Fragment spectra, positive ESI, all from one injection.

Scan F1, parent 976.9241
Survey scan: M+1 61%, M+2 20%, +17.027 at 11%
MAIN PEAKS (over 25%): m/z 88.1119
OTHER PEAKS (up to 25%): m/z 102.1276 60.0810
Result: Fragments with one fitting formula: 88.1119 C5H14N+, 60.0810 C3H10N+. RT 25.3 min. CE 27.5.

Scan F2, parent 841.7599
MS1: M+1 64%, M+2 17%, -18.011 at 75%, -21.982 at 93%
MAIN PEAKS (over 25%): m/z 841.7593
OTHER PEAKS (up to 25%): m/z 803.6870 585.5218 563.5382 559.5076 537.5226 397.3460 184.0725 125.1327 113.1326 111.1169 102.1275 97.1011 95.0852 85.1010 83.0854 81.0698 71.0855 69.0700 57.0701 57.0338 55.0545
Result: Fragments with one fitting formula: 125.1327 C9H17+, 113.1326 C8H17+, 111.1169 C8H15+, 102.1275 C6H16N+, 97.1011 C7H13+, 95.0852 C7H11+, 85.1010 C6H13+, 83.0854 C6H11+, 81.0698 C6H9+, 71.0855 C5H11+, 69.0700 C5H9+, 57.0701 C4H9+, 57.0338 C3H5O+, 55.0545 C4H7+. RT 25.2 min. CE 27.5.

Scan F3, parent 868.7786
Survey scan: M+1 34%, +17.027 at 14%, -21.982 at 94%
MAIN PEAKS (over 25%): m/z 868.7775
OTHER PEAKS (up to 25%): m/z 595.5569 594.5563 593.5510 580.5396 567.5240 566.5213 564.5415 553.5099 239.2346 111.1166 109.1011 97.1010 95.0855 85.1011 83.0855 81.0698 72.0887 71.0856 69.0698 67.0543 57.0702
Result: Fragments with one fitting formula: 111.1166 C8H15+, 109.1011 C8H13+, 97.1010 C7H13+, 95.0855 C7H11+, 85.1011 C6H13+, 83.0855 C6H11+, 81.0698 C6H9+, 71.0856 C5H11+, 69.0698 C5H9+, 67.0543 C5H7+, 57.0702 C4H9+. RT 25.2 min. CE 27.5.

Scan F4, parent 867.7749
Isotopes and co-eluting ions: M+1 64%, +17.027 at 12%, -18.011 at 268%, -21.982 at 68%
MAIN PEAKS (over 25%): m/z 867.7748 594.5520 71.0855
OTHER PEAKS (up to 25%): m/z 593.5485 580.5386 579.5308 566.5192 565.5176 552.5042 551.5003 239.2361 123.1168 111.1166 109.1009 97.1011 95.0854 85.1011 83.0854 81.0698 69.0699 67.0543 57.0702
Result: Tentative composition C55H104NaO5+. Another ion of the same compound would help confirm this. Confidence 0.88. RT 25.2 min. CE 27.5.
Annotated peaks: m/z 57.0702 C4H9+; m/z 67.0543 C5H7+; m/z 69.0699 C5H9+; m/z 71.0855 C5H11+; m/z 81.0698 C6H9+; m/z 83.0854 C6H11+; m/z 85.1011 C6H13+; m/z 95.0854 C7H11+; m/z 97.1011 C7H13+; m/z 109.1009 C8H13+; m/z 111.1166 C8H15+; m/z 123.1168 C9H15+; m/z 239.2361 C16H31O+; m/z 551.5003 C33H68NaO4+; m/z 579.5308 C35H72NaO4+; m/z 867.7748 C55H104NaO5+ (precursor)

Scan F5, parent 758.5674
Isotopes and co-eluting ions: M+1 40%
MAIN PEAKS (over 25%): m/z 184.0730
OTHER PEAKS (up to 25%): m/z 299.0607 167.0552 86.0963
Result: Probably PC 34:2, C42H80NO8P, as [M+H]+. Confidence 0.90. RT 25.1 min. CE 27.5.

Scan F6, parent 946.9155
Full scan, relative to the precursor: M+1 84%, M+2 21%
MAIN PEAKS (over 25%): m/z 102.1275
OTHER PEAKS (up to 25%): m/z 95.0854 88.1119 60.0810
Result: Fragments with one fitting formula: 102.1275 C6H16N+, 88.1119 C5H14N+, 60.0810 C3H10N+. RT 25.2 min. CE 27.5.

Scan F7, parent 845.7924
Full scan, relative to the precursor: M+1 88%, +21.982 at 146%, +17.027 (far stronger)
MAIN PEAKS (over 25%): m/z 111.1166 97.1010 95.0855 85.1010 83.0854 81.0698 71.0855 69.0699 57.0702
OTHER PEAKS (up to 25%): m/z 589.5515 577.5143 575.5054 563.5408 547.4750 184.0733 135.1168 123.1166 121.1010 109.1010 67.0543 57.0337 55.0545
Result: Tentative composition C55H105O5+. Confidence 0.71. RT 25.2 min. CE 27.5.
Annotated peaks: m/z 55.0545 C4H7+; m/z 57.0337 C3H5O+; m/z 57.0702 C4H9+; m/z 67.0543 C5H7+; m/z 69.0699 C5H9+; m/z 71.0855 C5H11+; m/z 81.0698 C6H9+; m/z 83.0854 C6H11+; m/z 85.1010 C6H13+; m/z 95.0855 C7H11+; m/z 97.1010 C7H13+; m/z 109.1010 C8H13+; m/z 111.1166 C8H15+; m/z 121.1010 C9H13+; m/z 123.1166 C9H15+; m/z 135.1168 C10H15+; m/z 563.5408 C37H71O3+

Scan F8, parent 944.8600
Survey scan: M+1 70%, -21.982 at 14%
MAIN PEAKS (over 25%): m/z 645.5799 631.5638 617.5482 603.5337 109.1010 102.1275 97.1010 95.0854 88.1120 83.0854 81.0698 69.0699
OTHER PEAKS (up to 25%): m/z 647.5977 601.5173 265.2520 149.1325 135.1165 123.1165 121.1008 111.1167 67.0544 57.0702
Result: Tentative composition C60H114NO6+. Confidence 0.80. RT 25.1 min. CE 27.5.
Annotated peaks: m/z 57.0702 C4H9+; m/z 67.0544 C5H7+; m/z 69.0699 C5H9+; m/z 81.0698 C6H9+; m/z 83.0854 C6H11+; m/z 95.0854 C7H11+; m/z 97.1010 C7H13+; m/z 109.1010 C8H13+; m/z 111.1167 C8H15+; m/z 121.1008 C9H13+; m/z 123.1165 C9H15+; m/z 135.1165 C10H15+; m/z 149.1325 C11H17+; m/z 265.2520 C18H33O+; m/z 601.5173 C39H69O4+; m/z 603.5337 C39H71O4+; m/z 617.5482 C40H73O4+; m/z 631.5638 C41H75O4+; m/z 645.5799 C42H77O4+; m/z 647.5977 C42H79O4+

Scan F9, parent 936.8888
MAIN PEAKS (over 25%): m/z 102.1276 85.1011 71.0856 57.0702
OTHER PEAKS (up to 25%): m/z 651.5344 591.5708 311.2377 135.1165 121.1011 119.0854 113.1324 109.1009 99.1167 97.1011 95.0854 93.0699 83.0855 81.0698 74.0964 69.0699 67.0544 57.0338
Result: Fragments with one fitting formula: 109.1009 C8H13+, 102.1276 C6H16N+, 99.1167 C7H15+, 97.1011 C7H13+, 95.0854 C7H11+, 85.1011 C6H13+, 83.0855 C6H11+, 81.0698 C6H9+, 74.0964 C4H12N+, 71.0856 C5H11+, 69.0699 C5H9+, 57.0702 C4H9+, 57.0338 C3H5O+. The spectrum may be mixed. RT 25.1 min. CE 27.5.

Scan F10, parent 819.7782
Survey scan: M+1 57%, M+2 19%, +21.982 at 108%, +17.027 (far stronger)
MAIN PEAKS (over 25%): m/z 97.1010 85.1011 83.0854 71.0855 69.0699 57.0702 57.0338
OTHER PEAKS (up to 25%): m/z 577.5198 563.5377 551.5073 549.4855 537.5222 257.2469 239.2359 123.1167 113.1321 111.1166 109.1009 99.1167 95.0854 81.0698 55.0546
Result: Likely formula C53H102O5 ([M+H]+, ion C53H103O5+). Confidence 0.80. RT 25.2 min. CE 27.5.
Annotated peaks: m/z 55.0546 C4H7+; m/z 57.0338 C3H5O+; m/z 57.0702 C4H9+; m/z 69.0699 C5H9+; m/z 71.0855 C5H11+; m/z 81.0698 C6H9+; m/z 83.0854 C6H11+; m/z 85.1011 C6H13+; m/z 95.0854 C7H11+; m/z 97.1010 C7H13+; m/z 99.1167 C7H15+; m/z 109.1009 C8H13+; m/z 111.1166 C8H15+; m/z 113.1321 C8H17+; m/z 123.1167 C9H15+; m/z 239.2359 C16H31O+; m/z 257.2469 C16H33O2+; m/z 537.5222 C35H69O3+; m/z 549.4855 C35H65O4+; m/z 563.5377 C37H71O3+; m/z 577.5198 C37H69O4+

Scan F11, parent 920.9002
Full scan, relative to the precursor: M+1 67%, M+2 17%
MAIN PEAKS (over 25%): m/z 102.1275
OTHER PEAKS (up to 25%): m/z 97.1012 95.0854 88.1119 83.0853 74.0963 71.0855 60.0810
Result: Fragments with one fitting formula: 102.1275 C6H16N+, 88.1119 C5H14N+, 60.0810 C3H10N+. RT 25.3 min. CE 27.5.

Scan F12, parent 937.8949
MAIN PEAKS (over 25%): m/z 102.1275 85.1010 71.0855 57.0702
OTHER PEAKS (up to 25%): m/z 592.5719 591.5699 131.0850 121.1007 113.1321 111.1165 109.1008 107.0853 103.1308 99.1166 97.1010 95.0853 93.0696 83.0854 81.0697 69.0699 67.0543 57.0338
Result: Fragments with one fitting formula: 121.1007 C9H13+, 111.1165 C8H15+, 109.1008 C8H13+, 102.1275 C6H16N+, 99.1166 C7H15+, 97.1010 C7H13+, 95.0853 C7H11+, 85.1010 C6H13+, 83.0854 C6H11+, 81.0697 C6H9+, 71.0855 C5H11+, 69.0699 C5H9+, 67.0543 C5H7+, 57.0702 C4H9+, 57.0338 C3H5O+. The spectrum may be mixed. RT 25.1 min. CE 27.5.

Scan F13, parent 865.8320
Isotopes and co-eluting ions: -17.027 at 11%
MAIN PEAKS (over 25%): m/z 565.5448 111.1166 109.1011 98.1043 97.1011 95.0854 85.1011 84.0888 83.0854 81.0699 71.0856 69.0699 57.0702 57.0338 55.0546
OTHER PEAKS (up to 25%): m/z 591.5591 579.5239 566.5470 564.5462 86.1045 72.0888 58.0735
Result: Fragments with one fitting formula: 111.1166 C8H15+, 109.1011 C8H13+, 97.1011 C7H13+, 95.0854 C7H11+, 85.1011 C6H13+, 83.0854 C6H11+, 81.0699 C6H9+, 71.0856 C5H11+, 69.0699 C5H9+, 57.0702 C4H9+, 57.0338 C3H5O+, 55.0546 C4H7+. RT 25.2 min. CE 27.5.

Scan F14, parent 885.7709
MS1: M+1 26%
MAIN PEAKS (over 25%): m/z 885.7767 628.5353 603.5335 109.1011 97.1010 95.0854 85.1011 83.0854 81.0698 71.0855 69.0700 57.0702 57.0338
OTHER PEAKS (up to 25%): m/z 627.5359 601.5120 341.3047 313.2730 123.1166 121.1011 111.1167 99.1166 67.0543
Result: Fragments with one fitting formula: 123.1166 C9H15+, 121.1011 C9H13+, 111.1167 C8H15+, 109.1011 C8H13+, 99.1166 C7H15+, 97.1010 C7H13+, 95.0854 C7H11+, 85.1011 C6H13+, 83.0854 C6H11+, 81.0698 C6H9+, 71.0855 C5H11+, 69.0700 C5H9+, 67.0543 C5H7+, 57.0702 C4H9+, 57.0338 C3H5O+. RT 25.1 min. CE 27.5.

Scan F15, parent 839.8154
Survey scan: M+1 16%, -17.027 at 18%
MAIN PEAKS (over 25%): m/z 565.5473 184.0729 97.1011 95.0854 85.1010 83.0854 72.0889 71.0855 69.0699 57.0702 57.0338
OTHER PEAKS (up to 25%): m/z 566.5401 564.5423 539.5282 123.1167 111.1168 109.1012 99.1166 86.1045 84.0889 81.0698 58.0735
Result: Fragments with one fitting formula: 123.1167 C9H15+, 111.1168 C8H15+, 109.1012 C8H13+, 99.1166 C7H15+, 97.1011 C7H13+, 95.0854 C7H11+, 85.1010 C6H13+, 83.0854 C6H11+, 81.0698 C6H9+, 71.0855 C5H11+, 69.0699 C5H9+, 57.0702 C4H9+, 57.0338 C3H5O+. RT 25.3 min. CE 27.5.

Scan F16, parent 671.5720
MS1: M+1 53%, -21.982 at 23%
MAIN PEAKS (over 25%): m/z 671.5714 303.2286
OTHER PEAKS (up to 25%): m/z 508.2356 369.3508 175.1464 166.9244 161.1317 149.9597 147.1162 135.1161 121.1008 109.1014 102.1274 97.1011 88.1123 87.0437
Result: A weak lead: CE 18:2, C45H76O2, [M+Na]+. Confidence 0.57. RT 25.1 min. CE 27.5.
Annotated peaks: m/z 147.1162 C11H15+; m/z 303.2286 C18H32NaO2+; m/z 369.3508 C27H45+; m/z 671.5714 C45H76NaO2+ (precursor)

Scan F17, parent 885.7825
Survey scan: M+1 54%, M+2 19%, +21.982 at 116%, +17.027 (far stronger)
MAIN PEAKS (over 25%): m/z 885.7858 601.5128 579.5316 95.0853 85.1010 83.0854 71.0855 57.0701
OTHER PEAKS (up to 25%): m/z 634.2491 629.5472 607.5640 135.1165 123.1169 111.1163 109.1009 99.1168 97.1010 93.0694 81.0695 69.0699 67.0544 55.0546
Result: Tentative composition C55H106NaO6+. RT 25.4 min. CE 27.5.
Annotated peaks: m/z 55.0546 C4H7+; m/z 57.0701 C4H9+; m/z 67.0544 C5H7+; m/z 69.0699 C5H9+; m/z 71.0855 C5H11+; m/z 81.0695 C6H9+; m/z 83.0854 C6H11+; m/z 85.1010 C6H13+; m/z 93.0694 C7H9+; m/z 95.0853 C7H11+; m/z 97.1010 C7H13+; m/z 99.1168 C7H15+; m/z 109.1009 C8H13+; m/z 111.1163 C8H15+; m/z 123.1169 C9H15+; m/z 135.1165 C10H15+; m/z 629.5472 C39H74NaO4+; m/z 885.7858 C55H106NaO6+ (precursor)

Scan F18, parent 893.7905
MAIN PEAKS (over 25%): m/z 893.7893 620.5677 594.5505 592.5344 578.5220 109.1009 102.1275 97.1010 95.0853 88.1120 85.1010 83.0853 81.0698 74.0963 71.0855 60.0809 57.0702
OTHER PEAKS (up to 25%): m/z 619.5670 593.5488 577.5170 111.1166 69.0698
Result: Ion formula C57H106NaO5+; adduct and structure open. Likely class: Glycerolipids. Another ion of the same compound would help confirm this. Confidence 0.91. The spectrum may be mixed. RT 25.3 min. CE 27.5.
Annotated peaks: m/z 57.0702 C4H9+; m/z 69.0698 C5H9+; m/z 71.0855 C5H11+; m/z 81.0698 C6H9+; m/z 83.0853 C6H11+; m/z 85.1010 C6H13+; m/z 95.0853 C7H11+; m/z 97.1010 C7H13+; m/z 109.1009 C8H13+; m/z 111.1166 C8H15+; m/z 619.5670 C40H75O4+; m/z 893.7893 C57H106NaO5+ (precursor)

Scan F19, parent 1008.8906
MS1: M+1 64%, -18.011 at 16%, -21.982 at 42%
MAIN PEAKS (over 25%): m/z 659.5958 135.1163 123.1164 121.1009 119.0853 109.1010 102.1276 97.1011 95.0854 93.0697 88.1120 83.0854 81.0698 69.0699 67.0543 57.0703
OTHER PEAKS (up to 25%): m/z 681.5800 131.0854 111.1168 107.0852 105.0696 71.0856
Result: Tentative composition C63H119NNaO6+. Another ion of the same compound would help confirm this. Confidence 0.82. RT 25.1 min. CE 27.5.
Annotated peaks: m/z 57.0703 C4H9+; m/z 67.0543 C5H7+; m/z 69.0699 C5H9+; m/z 71.0856 C5H11+; m/z 81.0698 C6H9+; m/z 83.0854 C6H11+; m/z 88.1120 C5H14N+; m/z 93.0697 C7H9+; m/z 95.0854 C7H11+; m/z 97.1011 C7H13+; m/z 102.1276 C6H16N+; m/z 105.0696 C8H9+; m/z 107.0852 C8H11+; m/z 109.1010 C8H13+; m/z 111.1168 C8H15+; m/z 119.0853 C9H11+; m/z 121.1009 C9H13+; m/z 123.1164 C9H15+; m/z 131.0854 C10H11+; m/z 135.1163 C10H15+; m/z 681.5800 C43H78NaO4+

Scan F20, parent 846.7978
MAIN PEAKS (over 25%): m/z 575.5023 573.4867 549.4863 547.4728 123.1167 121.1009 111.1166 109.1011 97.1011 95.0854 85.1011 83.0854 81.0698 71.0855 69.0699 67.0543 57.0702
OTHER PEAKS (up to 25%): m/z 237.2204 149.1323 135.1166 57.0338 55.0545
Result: Tentative composition C55H105O5+. The spectrum may be mixed. RT 25.2 min. CE 27.5.

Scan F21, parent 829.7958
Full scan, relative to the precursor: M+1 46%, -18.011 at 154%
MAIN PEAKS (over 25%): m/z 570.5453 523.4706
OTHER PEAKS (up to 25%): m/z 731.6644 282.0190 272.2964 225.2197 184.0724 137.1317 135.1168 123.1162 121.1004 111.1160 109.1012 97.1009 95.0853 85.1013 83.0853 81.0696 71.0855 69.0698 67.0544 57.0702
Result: Fragments with one fitting formula: 109.1012 C8H13+, 95.0853 C7H11+, 85.1013 C6H13+, 81.0696 C6H9+, 71.0855 C5H11+, 57.0702 C4H9+. RT 25.4 min. CE 27.5.

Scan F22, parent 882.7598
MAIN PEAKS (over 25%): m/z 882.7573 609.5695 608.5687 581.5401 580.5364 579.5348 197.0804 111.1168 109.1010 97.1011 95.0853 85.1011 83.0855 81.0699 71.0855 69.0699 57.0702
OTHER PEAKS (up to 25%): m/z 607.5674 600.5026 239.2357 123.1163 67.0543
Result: Fragments with one fitting formula: 123.1163 C9H15+, 111.1168 C8H15+, 109.1010 C8H13+, 97.1011 C7H13+, 95.0853 C7H11+, 85.1011 C6H13+, 83.0855 C6H11+, 81.0699 C6H9+, 71.0855 C5H11+, 69.0699 C5H9+, 67.0543 C5H7+, 57.0702 C4H9+. The spectrum may be mixed. RT 25.4 min. CE 27.5.

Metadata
Instrument: Thermo Q Exactive Orbitrap
Sample metadata: run type: pooled QC; method: positive mode; genotype: CHCHD10 S55L Het; material: Heart; sample source: Heart
Project: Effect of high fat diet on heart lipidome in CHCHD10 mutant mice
